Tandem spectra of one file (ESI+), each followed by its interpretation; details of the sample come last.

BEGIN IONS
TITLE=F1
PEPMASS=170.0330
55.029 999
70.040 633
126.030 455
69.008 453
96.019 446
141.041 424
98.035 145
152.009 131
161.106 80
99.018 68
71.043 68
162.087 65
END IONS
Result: Low-mass fragments fit 99.018 C3H3N2O2+, 96.019 C3H2N3O+, 70.040 C2H4N3+, 69.008 C2HN2O+, 55.029 C2H3N2+. No confident formula. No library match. RT 1.6 min.

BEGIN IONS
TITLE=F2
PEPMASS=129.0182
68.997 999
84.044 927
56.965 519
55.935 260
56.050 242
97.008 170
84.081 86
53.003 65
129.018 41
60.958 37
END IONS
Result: Tentative composition C5H5O4+. This ion alone may not settle the call. Much of the strong signal is not assigned to this ion. RT 1.6 min.

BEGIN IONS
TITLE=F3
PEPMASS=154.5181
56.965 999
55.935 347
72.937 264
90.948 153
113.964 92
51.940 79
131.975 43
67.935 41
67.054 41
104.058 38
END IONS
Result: Reads as inorganic or metal-containing ion. RT 1.6 min.

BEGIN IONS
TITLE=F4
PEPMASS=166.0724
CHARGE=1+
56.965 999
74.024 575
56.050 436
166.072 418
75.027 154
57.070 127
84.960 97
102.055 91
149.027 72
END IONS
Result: Tentative composition C6H8N5O+. This spectrum alone may not be enough to confirm it. RT 1.6 min.

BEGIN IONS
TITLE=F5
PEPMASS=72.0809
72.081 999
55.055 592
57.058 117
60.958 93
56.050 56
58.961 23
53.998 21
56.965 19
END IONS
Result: Composition C4H10N+; not identified further. RT 1.7 min.
Peak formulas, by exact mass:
72.081 = precursor
56.050 = C3H6N+ (CH4 lost)
55.055 = C4H7+ (NH3 lost)

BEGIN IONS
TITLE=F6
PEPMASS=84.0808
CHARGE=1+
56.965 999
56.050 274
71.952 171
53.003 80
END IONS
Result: Composition C5H10N+; not identified further. Much of the strong signal is not assigned to this ion. RT 1.7 min.

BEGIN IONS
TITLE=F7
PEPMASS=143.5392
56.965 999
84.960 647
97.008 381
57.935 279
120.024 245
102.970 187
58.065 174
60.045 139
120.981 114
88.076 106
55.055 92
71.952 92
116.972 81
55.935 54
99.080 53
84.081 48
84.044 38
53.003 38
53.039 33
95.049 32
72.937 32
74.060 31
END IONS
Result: No confident formula. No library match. RT 1.7 min.

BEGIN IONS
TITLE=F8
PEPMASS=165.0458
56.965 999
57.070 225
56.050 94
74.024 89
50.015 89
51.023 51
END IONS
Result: Low-mass fragments fit 74.024 C2H4NO2+, 51.023 C4H3+. No confident formula. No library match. RT 1.7 min.

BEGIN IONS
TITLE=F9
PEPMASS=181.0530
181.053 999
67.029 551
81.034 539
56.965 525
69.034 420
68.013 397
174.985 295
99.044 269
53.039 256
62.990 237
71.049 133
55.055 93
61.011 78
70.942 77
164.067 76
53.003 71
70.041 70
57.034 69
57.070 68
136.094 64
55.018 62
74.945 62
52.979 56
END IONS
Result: Tentative composition C6H13O4S+. This spectrum alone may not be enough to confirm it. RT 1.7 min.
Peak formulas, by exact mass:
181.053 = precursor
99.044 = C5H7O2+ (CH6O2S lost)
81.034 = C5H5O+
71.049 = C4H7O+
69.034 = C4H5O+
62.990 = CH3OS+
61.011 = C2H5S+
57.070 = C4H9+
57.034 = C3H5O+
55.055 = C4H7+
55.018 = C3H3O+
53.039 = C4H5+
53.003 = C3HO+
Chance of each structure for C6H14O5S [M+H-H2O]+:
C[S+]([O-])CC(O)C(O)C(O)CO (in silico) (0.12)
none of these (0.88)

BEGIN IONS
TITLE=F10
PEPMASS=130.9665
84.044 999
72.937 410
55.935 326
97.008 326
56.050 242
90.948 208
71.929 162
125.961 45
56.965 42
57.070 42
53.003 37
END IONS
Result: Reads as iron adduct ion (FeC2H5NO2+). RT 1.7 min.

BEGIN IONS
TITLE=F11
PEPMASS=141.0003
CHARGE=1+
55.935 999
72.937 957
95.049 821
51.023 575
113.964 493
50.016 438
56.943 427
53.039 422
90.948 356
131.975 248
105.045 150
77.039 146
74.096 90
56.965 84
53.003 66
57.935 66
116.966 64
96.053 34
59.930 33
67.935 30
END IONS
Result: Composition C6H5O2S+; not identified further. Much of the strong signal is not assigned to this ion. RT 1.7 min.

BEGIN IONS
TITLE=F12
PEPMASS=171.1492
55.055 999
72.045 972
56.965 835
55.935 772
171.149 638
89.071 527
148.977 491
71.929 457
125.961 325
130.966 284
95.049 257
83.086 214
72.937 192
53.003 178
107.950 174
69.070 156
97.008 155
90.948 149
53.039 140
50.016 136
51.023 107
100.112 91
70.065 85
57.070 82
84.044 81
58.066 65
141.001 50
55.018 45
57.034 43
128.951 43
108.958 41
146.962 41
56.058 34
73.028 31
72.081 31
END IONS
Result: Ion C9H19N2O+, likely [M+H]+ of C9H18N2O; structure open. RT 1.7 min.

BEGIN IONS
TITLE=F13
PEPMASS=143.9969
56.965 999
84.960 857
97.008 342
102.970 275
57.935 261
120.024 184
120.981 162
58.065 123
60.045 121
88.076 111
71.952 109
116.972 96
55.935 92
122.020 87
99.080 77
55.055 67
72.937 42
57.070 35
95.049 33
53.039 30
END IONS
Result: No confident formula. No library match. RT 1.8 min.

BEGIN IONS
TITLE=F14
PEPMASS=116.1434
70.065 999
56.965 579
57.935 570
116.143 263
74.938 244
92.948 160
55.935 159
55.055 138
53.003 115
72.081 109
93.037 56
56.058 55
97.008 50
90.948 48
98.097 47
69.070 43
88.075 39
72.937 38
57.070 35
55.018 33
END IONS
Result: Tentative composition C7H18N+. A better scan would help confirm this. Much of the strong signal is not assigned to this ion. RT 1.8 min.

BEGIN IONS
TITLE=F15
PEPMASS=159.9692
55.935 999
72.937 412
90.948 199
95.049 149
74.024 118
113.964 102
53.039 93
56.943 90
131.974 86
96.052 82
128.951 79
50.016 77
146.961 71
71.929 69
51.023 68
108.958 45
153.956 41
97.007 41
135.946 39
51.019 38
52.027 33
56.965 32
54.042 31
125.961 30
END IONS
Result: Reads as iron adduct ion (FeC3H6NO3+). RT 1.8 min.

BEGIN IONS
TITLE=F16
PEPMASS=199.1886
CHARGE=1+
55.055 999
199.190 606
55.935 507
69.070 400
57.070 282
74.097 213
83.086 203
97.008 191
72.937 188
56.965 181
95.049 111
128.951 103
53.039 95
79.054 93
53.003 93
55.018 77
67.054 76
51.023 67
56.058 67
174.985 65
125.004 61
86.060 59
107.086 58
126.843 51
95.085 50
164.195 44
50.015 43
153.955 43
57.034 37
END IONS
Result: Low-mass fragments fit 74.097 C4H12N+. No confident formula. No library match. RT 1.8 min.

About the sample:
Species: Homo sapiens
MS platform: Q Exactive
Study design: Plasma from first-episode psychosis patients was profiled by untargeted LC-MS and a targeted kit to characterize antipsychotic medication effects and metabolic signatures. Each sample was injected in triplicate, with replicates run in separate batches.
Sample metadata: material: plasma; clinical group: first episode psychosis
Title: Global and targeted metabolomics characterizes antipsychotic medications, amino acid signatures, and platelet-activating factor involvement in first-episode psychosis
